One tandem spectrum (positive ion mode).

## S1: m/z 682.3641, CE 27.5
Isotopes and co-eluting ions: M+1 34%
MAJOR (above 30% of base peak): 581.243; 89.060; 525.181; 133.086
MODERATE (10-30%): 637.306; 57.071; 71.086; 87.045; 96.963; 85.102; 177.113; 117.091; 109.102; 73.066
By mass alone: 133.086 C6H13O3+, 117.091 C6H13O2+, 109.102 C8H13+, 89.060 C4H9O2+, 87.045 C4H7O2+, 85.102 C6H13+, 73.066 C4H9O+, 71.086 C5H11+, 57.071 C4H9+. Commonly read as 133.086 (polyethylene glycol unit), 89.060 (polyethylene glycol unit), though other structures fit. Tentative formulas, best first: C35H56NO10S+, score 0.14. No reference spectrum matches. RT 235 s.

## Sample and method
Organism or sample type: Homo sapiens
Mass spectrometer: Thermo Q Exactive Orbitrap
Run details: extract: hexane phase (neutral lipids); material: adipose tissue; clinical group: healthy; sample source: Abdominal WAT; extraction phase: HEX; chromatography: Reversed phase; Thermo Accucore C18 (150 x 2.1mm,2.6um)
Title: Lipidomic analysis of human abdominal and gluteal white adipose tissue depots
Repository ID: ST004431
